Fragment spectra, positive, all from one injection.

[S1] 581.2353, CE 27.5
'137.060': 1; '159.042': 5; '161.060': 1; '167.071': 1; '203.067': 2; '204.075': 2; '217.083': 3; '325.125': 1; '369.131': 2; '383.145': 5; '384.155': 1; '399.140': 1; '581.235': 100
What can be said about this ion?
Composition C30H38NaO10+; not identified further. Likely class: Dibenzylbutane lignans.
Peak assignments: m/z 137.060 C8H9O2+ | m/z 159.042 C8H8NaO2+ | m/z 161.060 C10H9O2+ | m/z 167.071 C9H11O3+ | m/z 203.067 C10H12NaO3+ | m/z 204.075 C10H13NaO3+• | m/z 217.083 C11H14NaO3+ | m/z 325.125 C14H22NaO7+ | m/z 369.131 C19H22NaO6+ | m/z 384.155 C20H25NaO6+• | m/z 581.235 C30H38NaO10+ (precursor)

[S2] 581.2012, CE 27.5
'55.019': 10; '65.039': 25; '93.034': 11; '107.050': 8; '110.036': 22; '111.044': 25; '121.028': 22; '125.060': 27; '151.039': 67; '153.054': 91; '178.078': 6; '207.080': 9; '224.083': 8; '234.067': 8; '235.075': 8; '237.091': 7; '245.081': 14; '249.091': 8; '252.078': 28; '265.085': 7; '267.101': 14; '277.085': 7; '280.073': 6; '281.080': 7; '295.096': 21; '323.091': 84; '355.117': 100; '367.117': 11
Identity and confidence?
Best ion formula, uncertain: C31H33O11+.
Peak assignments: m/z 55.019 C3H3O+ | m/z 65.039 C5H5+ | m/z 93.034 C6H5O+ | m/z 107.050 C7H7O+ | m/z 110.036 C6H6O2+• | m/z 111.044 C6H7O2+ | m/z 121.028 C7H5O2+ | m/z 125.060 C7H9O2+ | m/z 151.039 C8H7O3+ | m/z 153.054 C8H9O3+ | m/z 207.080 C15H11O+ | m/z 235.075 C16H11O2+ | m/z 237.091 C16H13O2+ | m/z 245.081 C14H13O4+ | m/z 249.091 C17H13O2+ | m/z 252.078 C16H12O3+• | m/z 265.085 C17H13O3+ | m/z 267.101 C17H15O3+ | m/z 277.085 C18H13O3+ | m/z 281.080 C17H13O4+ | m/z 295.096 C18H15O4+ | m/z 323.091 C19H15O5+ | m/z 355.117 C20H19O6+ | m/z 367.117 C21H19O6+

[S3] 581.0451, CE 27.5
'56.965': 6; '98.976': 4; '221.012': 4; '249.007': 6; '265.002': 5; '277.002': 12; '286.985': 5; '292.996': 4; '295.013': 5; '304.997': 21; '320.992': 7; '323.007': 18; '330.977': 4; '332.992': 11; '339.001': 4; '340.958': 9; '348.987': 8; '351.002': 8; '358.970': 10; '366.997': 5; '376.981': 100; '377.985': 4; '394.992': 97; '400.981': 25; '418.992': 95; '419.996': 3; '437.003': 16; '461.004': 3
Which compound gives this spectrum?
Precursor loses C6H10O5 to 418.992, C6H12O6 to 400.981.

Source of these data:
Study organism: Stachyurus yunnanensis
Instrument: Q Exactive
Project: Reference metabolome of Stachyurus yunnanensis, several tissues, redundant spectra removed
